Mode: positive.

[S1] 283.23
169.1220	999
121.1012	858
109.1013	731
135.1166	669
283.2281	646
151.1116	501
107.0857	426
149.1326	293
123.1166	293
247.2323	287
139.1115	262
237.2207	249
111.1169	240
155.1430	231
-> Not annotated. It comes off at 5.5 min.

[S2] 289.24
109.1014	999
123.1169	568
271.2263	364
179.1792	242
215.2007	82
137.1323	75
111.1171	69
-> Small ions: 111.1171 C8H15+. It comes off at 5.5 min.

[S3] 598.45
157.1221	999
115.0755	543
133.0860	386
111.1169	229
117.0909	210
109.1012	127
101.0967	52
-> Small ions: 133.0860 C6H13O3+, 115.0755 C6H11O2+, 111.1169 C8H15+, 109.1012 C8H13+, 101.0967 C6H13O+. It comes off at 5.3 min.

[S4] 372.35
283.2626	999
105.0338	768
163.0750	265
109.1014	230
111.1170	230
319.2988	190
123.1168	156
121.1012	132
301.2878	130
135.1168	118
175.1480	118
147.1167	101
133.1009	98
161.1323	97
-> Small ions: 161.1323 C12H17+, 147.1167 C11H15+, 135.1168 C10H15+, 133.1009 C10H13+, 123.1168 C9H15+, 111.1170 C8H15+, 109.1014 C8H13+. It comes off at 5.5 min.

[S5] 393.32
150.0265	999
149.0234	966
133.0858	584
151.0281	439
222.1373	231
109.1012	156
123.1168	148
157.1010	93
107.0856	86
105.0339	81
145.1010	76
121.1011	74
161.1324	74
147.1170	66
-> Small ions: 161.1324 C12H17+, 157.1010 C12H13+, 147.1170 C11H15+, 145.1010 C11H13+, 123.1168 C9H15+, 109.1012 C8H13+, 107.0856 C8H11+. It comes off at 5.5 min.

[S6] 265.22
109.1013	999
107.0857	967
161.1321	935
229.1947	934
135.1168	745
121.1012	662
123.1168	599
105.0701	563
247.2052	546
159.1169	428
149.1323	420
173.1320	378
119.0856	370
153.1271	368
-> Unknown. It comes off at 5.4 min.

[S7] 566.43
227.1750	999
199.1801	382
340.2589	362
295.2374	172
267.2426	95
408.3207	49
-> Unknown. It comes off at 5.5 min.

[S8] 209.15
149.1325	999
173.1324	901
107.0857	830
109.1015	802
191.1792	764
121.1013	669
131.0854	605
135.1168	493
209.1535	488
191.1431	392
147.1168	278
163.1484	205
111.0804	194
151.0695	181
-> No confident match or formula. It comes off at 5.4 min.

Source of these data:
Organisms in the study include: Homo sapiens, Felis catus
Acquired on: qExactive
Preparation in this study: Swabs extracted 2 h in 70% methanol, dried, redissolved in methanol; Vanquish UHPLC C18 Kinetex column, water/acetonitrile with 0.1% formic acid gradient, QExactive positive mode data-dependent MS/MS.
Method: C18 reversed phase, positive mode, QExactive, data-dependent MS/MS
Extract: 70% methanol swab extract
Data set: Fermentation Festival Samples GNPS
MassIVE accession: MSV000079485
